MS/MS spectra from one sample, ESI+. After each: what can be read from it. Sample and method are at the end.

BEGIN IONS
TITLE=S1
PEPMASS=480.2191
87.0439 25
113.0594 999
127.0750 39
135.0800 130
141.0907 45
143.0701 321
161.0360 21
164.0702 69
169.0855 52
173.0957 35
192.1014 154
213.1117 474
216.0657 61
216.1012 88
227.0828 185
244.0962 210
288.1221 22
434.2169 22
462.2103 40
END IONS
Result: Ranked ion formulas (unconfirmed): C22H35NNaO9+ (score 0.41, explains 95%). Low-mass fragments fit 143.0701 C7H11O3+, 135.0800 C9H11O+, 113.0594 C6H9O2+. tR 4.9 min.

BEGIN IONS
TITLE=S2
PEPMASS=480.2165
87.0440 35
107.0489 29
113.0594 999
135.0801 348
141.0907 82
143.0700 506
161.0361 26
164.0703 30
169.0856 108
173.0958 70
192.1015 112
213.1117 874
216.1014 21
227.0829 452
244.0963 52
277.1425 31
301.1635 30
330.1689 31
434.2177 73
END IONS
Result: Low-mass fragments fit 143.0700 C7H11O3+, 141.0907 C8H13O2+, 135.0801 C9H11O+, 113.0594 C6H9O2+. tR 4.9 min.

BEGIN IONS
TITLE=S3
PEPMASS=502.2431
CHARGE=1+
85.1012 83 C6H13+
87.0441 74 C4H7O2+
89.0597 230
93.0699 23
105.0334 720 C7H5O+
113.0596 999 C6H9O2+
117.0697 138 C9H9+
121.0647 116 C8H9O+
127.0753 42 C7H11O2+
131.0702 24
133.0858 147
135.0802 72 C9H11O+
143.0702 67 C7H11O3+
145.0647 132 C10H9O+
147.0803 27
165.0909 46 C10H13O2+
175.1116 38
177.1120 44
189.0908 804 C12H13O2+
191.0699 28
191.1062 29
193.1221 90 C12H17O2+
239.1065 232 C16H15O2+
247.2051 30
267.1009 34
291.2312 33
311.1269 129 C19H19O4+
441.2480 32
END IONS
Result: Ion formula probably C27H36NO8+. tR 5.4 min.

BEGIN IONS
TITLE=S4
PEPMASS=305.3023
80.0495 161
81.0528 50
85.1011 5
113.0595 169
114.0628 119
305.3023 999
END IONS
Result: Low-mass fragments fit 80.0495 C5H6N+. tR 5.7 min.

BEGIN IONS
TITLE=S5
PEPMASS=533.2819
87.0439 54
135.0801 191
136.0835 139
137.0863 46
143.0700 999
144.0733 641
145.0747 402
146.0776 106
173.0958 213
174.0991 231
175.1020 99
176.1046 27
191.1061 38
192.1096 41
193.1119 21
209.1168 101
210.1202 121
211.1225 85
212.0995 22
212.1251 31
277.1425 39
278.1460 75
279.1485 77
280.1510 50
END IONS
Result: Low-mass fragments fit 143.0700 C7H11O3+, 135.0801 C9H11O+, 87.0439 C4H7O2+. tR 5.0 min.

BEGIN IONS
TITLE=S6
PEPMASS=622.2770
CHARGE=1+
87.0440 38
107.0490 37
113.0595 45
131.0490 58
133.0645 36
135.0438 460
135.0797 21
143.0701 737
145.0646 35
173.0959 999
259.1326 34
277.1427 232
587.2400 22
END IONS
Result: Ranked ion formulas (unconfirmed): C31H45NO10P+ (score 0.27, explains 100%). Low-mass fragments fit 143.0701 C7H11O3+. tR 5.6 min.

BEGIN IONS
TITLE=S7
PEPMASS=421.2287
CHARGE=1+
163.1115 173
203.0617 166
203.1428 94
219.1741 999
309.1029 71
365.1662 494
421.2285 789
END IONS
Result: The ion is C27H34O2P+. tR 5.3 min.

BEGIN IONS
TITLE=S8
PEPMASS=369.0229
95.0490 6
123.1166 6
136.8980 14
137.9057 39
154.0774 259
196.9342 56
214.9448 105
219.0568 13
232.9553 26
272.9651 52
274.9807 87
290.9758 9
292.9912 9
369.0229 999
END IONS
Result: Likely inorganic or metal-containing ion. tR 5.7 min.

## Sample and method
Organism or sample type: Homo sapiens
Acquired on: Q Exactive
Study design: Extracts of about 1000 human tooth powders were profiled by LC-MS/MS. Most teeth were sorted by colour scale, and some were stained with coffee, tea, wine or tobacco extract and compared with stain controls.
Material: tooth powder
Clinical group: no disease reported
Extract: methanol-water (1:1)
Method: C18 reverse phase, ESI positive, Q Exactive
Study: phase2 1000 teeth
Accession: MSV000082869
